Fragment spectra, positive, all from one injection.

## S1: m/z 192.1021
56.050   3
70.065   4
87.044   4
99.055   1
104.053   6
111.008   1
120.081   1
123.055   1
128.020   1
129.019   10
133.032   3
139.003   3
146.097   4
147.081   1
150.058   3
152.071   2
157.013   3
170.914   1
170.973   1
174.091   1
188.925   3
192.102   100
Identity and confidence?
Best ion formula, uncertain: C11H14NO2+. Possibly formed in the source. It comes off at 43 s.

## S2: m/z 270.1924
60.056   3
70.065   4 C4H8N+
72.081   2
84.081   2
86.097   5 C5H12N+
98.060   6 C5H8NO+
110.071   2
127.039   2
141.102   2
166.123   2
182.165   2
183.150   22 C10H19N2O+ (loss of C2H5N3O)
184.153   2
210.161   3
211.144   82 C11H19N2O2+ (loss of CH5N3)
212.148   8
253.166   13 C12H21N4O2+ (loss of NH3)
254.169   2
270.192   100 C12H24N5O2+ (precursor)
Annotation?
[M+H]+ of C12H23N5O2; a weak lead is cyclo(L-Leu-Arg), CC(C)CC1NC(=O)C(CCCNC(=N)N)NC1=O or something close to it. Class: Carboxylic acids and derivatives. Confidence 0.51. It comes off at 44 s.
Ranked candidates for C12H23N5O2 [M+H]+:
36% cyclo(L-Leu-Arg), CC(C)CC1NC(=O)C(CCCNC(=N)N)NC1=O
8% CCC(C)C1NC(=O)C(CCCNC(=N)N)NC1=O (in silico)
56% other

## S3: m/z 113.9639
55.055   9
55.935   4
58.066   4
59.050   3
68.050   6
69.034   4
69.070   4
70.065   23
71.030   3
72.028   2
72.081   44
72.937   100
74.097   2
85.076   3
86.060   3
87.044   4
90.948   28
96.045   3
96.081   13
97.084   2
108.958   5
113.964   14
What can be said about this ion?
Reads as iron adduct ion (FeC2H4NO+). A better scan would help confirm this. Confidence 0.95. It comes off at 44 s.

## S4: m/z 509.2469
70.065   35 C4H8N+
84.081   20 C5H10N+
86.096   100 C5H12N+
110.071   12 C5H8N3+
128.107   61 C7H14NO+
129.103   17 C6H13N2O+
130.050   23 C5H8NO3+
147.077   11 C5H11N2O3+
164.107   9 C10H14NO+
171.077   9 C7H11N2O3+
183.113   12 C9H15N2O2+
211.108   11 C10H15N2O3+
216.098   19 C8H14N3O4+
217.082   25 C8H13N2O5+
221.104   12 C10H13N4O2+
228.134   14 C10H18N3O3+
229.155   15 C11H21N2O3+
234.109   9 C8H16N3O5+
249.098   29
252.134   9 C12H18N3O3+
270.146   12 C12H20N3O4+
353.183   10 C18H27NO6+•
What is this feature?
Best ion formula, uncertain: C20H37N4O11+. A better scan would help confirm this. Confidence 0.72. It comes off at 44 s.

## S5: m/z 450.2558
60.056   9
70.065   21 C4H8N+
72.081   6 C4H10N+
84.081   11 C5H10N+
86.097   24 C5H12N+
112.076   21 C6H10NO+
112.087   6 C5H10N3+
129.102   5 C6H13N2O+
173.140   4 C7H17N4O+
175.119   4 C6H15N4O2+
181.134   14 C10H17N2O+
217.129   13 C8H17N4O3+
227.139   28 C11H19N2O3+
228.143   5
229.155   6 C11H21N2O3+
271.165   6
288.203   5 C12H26N5O3+
295.177   11
330.214   100 C14H28N5O4+
331.217   15
355.186   6 C17H27N2O6+ (loss of CH9N3O2)
450.256   26 C18H36N5O8+ (precursor)
What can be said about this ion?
Best ion formula, uncertain: C18H36N5O8+. Confidence 0.52. It comes off at 46 s.

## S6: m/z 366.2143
70.065   18 C4H8N+
72.081   8 C4H10N+
84.045   8 C4H6NO+
84.081   13 C5H10N+
86.097   29 C5H12N+
91.889   5
110.071   81 C5H8N3+
111.075   4
116.071   7 C5H10NO2+
120.081   5 C8H10N+
129.103   17 C6H13N2O+
138.067   6 C6H8N3O+
156.077   9 C6H10N3O2+
166.061   75 C7H8N3O2+
167.065   7
178.134   7 C10H16N3+
223.155   19 C11H19N4O+
234.124   42 C12H16N3O2+
235.117   12
251.150   100 C12H19N4O2+
252.154   13
366.214   14 C17H28N5O4+ (precursor)
What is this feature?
[M+H]+ of C17H27N5O4; a weak lead is CCC(C)C(N)C(=O)NC(Cc1cnc[nH]1)C(=O)N1CCCC1C(=O)O or something close to it. Confidence 0.52. It comes off at 47 s.
Ranked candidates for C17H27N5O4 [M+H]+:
22% CCC(C)C(N)C(=O)NC(Cc1cnc[nH]1)C(=O)N1CCCC1C(=O)O
4% CC(C)CC(N)C(=O)NC(Cc1cnc[nH]1)C(=O)N1CCCC1C(=O)O
74% other

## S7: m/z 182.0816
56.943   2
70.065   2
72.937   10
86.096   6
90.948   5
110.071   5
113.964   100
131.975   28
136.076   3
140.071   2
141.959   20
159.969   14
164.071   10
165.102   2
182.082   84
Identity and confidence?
Ion formula C9H12NO3+; adduct and structure open. Possibly formed in the source. Much of the strong signal is not assigned to this ion. It comes off at 48 s.

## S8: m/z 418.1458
56.050   2
70.065   4 C4H8N+
72.081   3
84.045   46 C4H6NO+
85.048   2
86.097   7 C5H12N+
102.055   100 C4H8NO2+
103.058   5
114.055   8 C5H8NO2+
130.050   43 C5H8NO3+
131.054   2
148.061   59 C5H10NO4+
149.064   3
241.082   9 C10H13N2O5+
243.097   2
259.093   7 C10H15N2O6+
271.092   3
Annotation?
C16H24N3O10+; most likely C16H23N3O10 as [M+H]+. No structure assigned. Confidence 0.80. It comes off at 48 s.

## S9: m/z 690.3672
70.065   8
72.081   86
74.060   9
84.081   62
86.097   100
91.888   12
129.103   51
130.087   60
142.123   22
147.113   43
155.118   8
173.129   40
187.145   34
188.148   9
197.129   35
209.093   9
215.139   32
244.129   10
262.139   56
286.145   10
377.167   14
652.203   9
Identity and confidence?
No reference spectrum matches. No formula scored well. Fragments with one fitting formula: 173.129 C8H17N2O2+, 155.118 C8H15N2O+, 147.113 C6H15N2O2+, 142.123 C8H16NO+, 130.087 C6H12NO2+, 129.103 C6H13N2O+, 86.097 C5H12N+, 84.081 C5H10N+, 74.060 C3H8NO+, 72.081 C4H10N+, 70.065 C4H8N+. It comes off at 49 s.

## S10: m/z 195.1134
70.065   44 C4H8N+
71.069   2
84.081   1
98.060   13 C5H8NO+ (loss of C5H7NO)
156.066   1
195.113   100 C10H15N2O2+ (precursor)
Annotation?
[M+H]+ of C10H14N2O2; a weak lead is O=C1C2CCCN2C(=O)C2CCCN12 or something close to it. Confidence 0.67. It comes off at 50 s.
Ranked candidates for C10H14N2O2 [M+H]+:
67% O=C1C2CCCN2C(=O)C2CCCN12
33% other

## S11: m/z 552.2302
70.065   63 C4H8N+
86.096   4
128.107   3
130.050   5 C5H8NO3+
136.076   62 C8H10NO+
137.079   7
147.077   8 C5H11N2O3+
159.076   7 C6H11N2O3+
185.092   3
187.072   4
203.103   100 C8H15N2O4+
204.106   9
Which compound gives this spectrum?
[M+H]+ of C24H33N5O10; a weak lead is CC(NC(=O)C(N)CC(=O)O)C(=O)NC(Cc1ccc(O)cc1)C(=O)N1CCCC1C(=O)NC(CO)C(=O)O or something close to it. Class: Polypeptides. Confidence 0.52. It comes off at 50 s.
Ranked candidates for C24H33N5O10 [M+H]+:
24% CC(NC(=O)C(N)CC(=O)O)C(=O)NC(Cc1ccc(O)cc1)C(=O)N1CCCC1C(=O)NC(CO)C(=O)O
3% NCC(=O)NC(CCC(=O)O)C(=O)NC(Cc1ccc(O)cc1)C(=O)N1CCCC1C(=O)NC(CO)C(=O)O (in silico)
73% other

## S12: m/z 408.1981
70.065   60 C4H8N+
72.081   17 C4H10N+
84.081   38 C5H10N+
85.028   19 C4H5O2+
86.096   83 C5H12N+
87.055   14 C3H7N2O+
96.044   26 C5H6NO+
129.066   21 C5H9N2O2+
129.103   28 C6H13N2O+
132.102   27 C6H14NO2+
141.103   35 C7H13N2O+
166.086   68 C9H12NO2+
183.113   32 C9H15N2O2+
187.108   39 C8H15N2O3+
212.092   81 C10H14NO4+
229.118   100 C10H17N2O4+
242.150   16 C11H20N3O3+
245.113   24 C10H17N2O5+
246.145   38 C10H20N3O4+
271.129   28 C12H19N2O5+
288.155   54 C12H22N3O5+
325.139   16 C15H21N2O6+ (loss of CH9NO3)
Which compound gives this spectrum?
C16H30N3O9+; most likely C16H29N3O9 as [M+H]+. No structure assigned. Confidence 0.75. It comes off at 51 s.

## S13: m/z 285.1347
70.065   9 C4H8N+
72.081   5 C4H10N+
82.053   3
83.061   3 C4H7N2+
84.081   2
86.097   6 C5H12N+
110.071   65 C5H8N3+
111.075   3
116.071   11 C5H10NO2+
120.081   13 C8H10N+
127.087   3 C6H11N2O+
129.102   3
138.067   2
143.118   4
155.082   2
166.061   14 C7H8N3O2+
212.118   24 C13H14N3+ (loss of C2H3NO2)
213.122   3
257.140   14 C14H17N4O+ (loss of CO)
258.143   2
268.108   8 C15H14N3O2+ (loss of NH3)
285.135   100 C15H17N4O2+ (precursor)
Which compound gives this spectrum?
[M+H]+ of C15H16N4O2; a weak lead is CYCLO(-HIS-PHE), O=C1NC(Cc2cnc[nH]2)C(=O)NC1Cc1ccccc1 or something close to it. Class: Carboxylic acids and derivatives. Confidence 0.69. It comes off at 53 s.
Ranked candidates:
69% CYCLO(-HIS-PHE), O=C1NC(Cc2cnc[nH]2)C(=O)NC1Cc1ccccc1 as [M+H]+
9% Phe-his, NC(Cc1ccccc1)C(=O)NC(Cc1cnc[nH]1)C(=O)O as [M+H-H2O]+
22% other

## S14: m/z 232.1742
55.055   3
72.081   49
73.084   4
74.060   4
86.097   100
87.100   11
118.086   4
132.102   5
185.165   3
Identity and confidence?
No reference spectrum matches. No formula scored well. Fragments with one fitting formula: 86.097 C5H12N+, 72.081 C4H10N+. It comes off at 53 s.

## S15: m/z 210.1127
70.065   5 C4H8N+
72.081   17 C4H10N+
84.045   9 C4H6NO+
85.040   4
86.097   5 C5H12N+
91.890   2
113.108   5
129.018   9
138.092   3
141.103   15
147.029   4
150.091   12 C9H12NO+ (loss of C2H4O2)
155.118   2
157.013   3
164.107   61 C10H14NO+ (loss of CH2O2)
165.110   6
183.113   9
192.102   100 C11H14NO2+ (loss of H2O)
193.106   13
193.931   2
210.113   74 C11H16NO3+ (precursor)
Which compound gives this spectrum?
C11H16NO3+; most likely C11H15NO3 as [M+H]+. No structure assigned. Confidence 0.77. It comes off at 54 s.

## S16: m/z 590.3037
70.065   41 C4H8N+
86.096   3
91.888   3
130.050   7 C5H8NO3+
147.077   30 C5H11N2O3+
152.071   4 C8H10NO2+
187.108   13 C8H15N2O3+
188.092   13 C8H14NO4+
188.111   3
227.103   8 C10H15N2O4+
235.145   7 C13H19N2O2+
237.160   6 C13H21N2O2+
244.129   100 C10H18N3O4+
245.133   9
247.144   4 C14H19N2O2+
265.155   13 C14H21N2O3+
266.158   4
275.139   4 C15H19N2O3+
283.166   7 C14H23N2O4+
286.103   4
293.150   11 C15H21N2O4+
301.177   4
Which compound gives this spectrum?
Best ion formula, uncertain: C25H44N5O11+. Confidence 0.75. It comes off at 55 s.

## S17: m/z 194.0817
70.065   18 C4H8N+
84.081   3
86.097   2
89.060   9 C4H9O2+
98.060   5 C5H8NO+ (loss of C5H4O2)
120.081   4 C8H10N+ (loss of C2H2O3)
125.071   2
126.972   2
135.044   8 C8H7O2+ (loss of C2H5NO)
141.970   2
148.076   5 C9H10NO+ (loss of CH2O2)
148.112   3
149.060   3 C9H9O2+ (loss of CH3NO)
149.962   6
150.055   3 C8H8NO2+ (loss of C2H4O)
152.071   5 C8H10NO2+ (loss of C2H2O)
156.066   8 C7H10NO3+ (loss of C3H2)
170.973   4
176.071   6 C10H10NO2+ (loss of H2O)
184.061   8
188.925   5
194.082   100 C10H12NO3+ (precursor)
Identity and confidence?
Best ion formula, uncertain: C10H12NO3+. Confidence 0.63. It comes off at 56 s.

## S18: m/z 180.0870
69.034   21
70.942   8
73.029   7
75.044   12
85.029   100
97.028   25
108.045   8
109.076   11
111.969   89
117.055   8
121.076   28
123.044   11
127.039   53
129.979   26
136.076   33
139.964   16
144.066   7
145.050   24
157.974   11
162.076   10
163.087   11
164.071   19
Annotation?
Ion formula C6H14NO5+; adduct and structure open. It comes off at 56 s.

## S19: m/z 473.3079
70.065   32 C4H8N+
72.081   3
84.081   2
86.097   7 C5H12N+
129.103   3
130.050   5 C5H8NO3+
147.077   26 C5H11N2O3+
157.134   7 C8H17N2O+
227.103   5 C10H15N2O4+
244.129   100 C10H18N3O4+
245.133   10
Best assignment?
Best ion formula, uncertain: C21H41N6O6+. This spectrum alone may not be enough to confirm it. Confidence 0.67. It comes off at 58 s.

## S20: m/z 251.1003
60.045   4 C2H6NO+
70.065   10 C4H8N+
72.081   13 C4H10N+
74.060   3 C3H8NO+
83.035   3
84.045   3 C4H6NO+
84.081   6 C5H10N+
86.097   13 C5H12N+
110.071   9
120.081   13 C8H10N+
129.103   6 C6H13N2O+
138.048   3
138.053   19 C5H9NNaO2+
152.032   23 C5H7NNaO3+ (loss of C5H9NO)
154.084   11 C6H13NNaO2+ (loss of C4H3NO2)
166.086   7 C9H12NO2+ (loss of CH4NNaO2)
176.071   4 C10H10NO2+ (loss of H6NNaO2)
186.111   3
188.071   10
206.118   5
234.086   3
251.100   100 C10H16N2NaO4+ (precursor)
Annotation?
Best ion formula, uncertain: C10H16N2NaO4+. Class: Carboxylic acids and derivatives. Confidence 0.87. It comes off at 59 s.

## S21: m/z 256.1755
70.065   2
84.081   4
86.097   2
89.060   100 C4H9O2+
90.063   5
133.086   64 C6H13O3+
134.089   4
134.097   8
135.100   2
151.096   5 C6H15O4+
177.112   6 C8H17O4+ (loss of C2H9NO2)
192.066   3
192.102   3
195.123   3
239.149   59 C10H23O6+ (loss of NH3)
240.152   7
What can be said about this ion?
[M+NH4]+ of C10H22O6, probably pentaethylene glycol, OCCOCCOCCOCCOCCO. Class: Organooxygen compounds. Confidence 0.90. It comes off at 59 s.
Ranked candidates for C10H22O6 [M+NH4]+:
90% pentaethylene glycol, OCCOCCOCCOCCOCCO
10% other

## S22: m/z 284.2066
70.065   100
72.081   61
74.060   6
84.044   10
84.081   13
86.096   37
89.060   54 C4H9O2+
110.072   25
116.071   91
118.086   11
120.081   6
127.087   83
129.103   9
133.086   55 C6H13O3+
143.118   37
155.082   39
156.077   10
169.061   6
171.113   12
211.108   7
229.155   15
239.149   66 C10H23O6+ (loss of C2H7N)
What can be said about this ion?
Best ion formula, uncertain: C12H30NO6+. Class: Organooxygen compounds. A better scan would help confirm this. Confidence 0.80. It comes off at 59 s.

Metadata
Organism or sample type: Lactobacillus acidophilus
Mass spectrometer: Q Exactive
Preparation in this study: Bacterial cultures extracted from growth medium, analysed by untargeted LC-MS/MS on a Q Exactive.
Strain: G000011985 | Lactobacillus acidophilus ATCC 832
Project: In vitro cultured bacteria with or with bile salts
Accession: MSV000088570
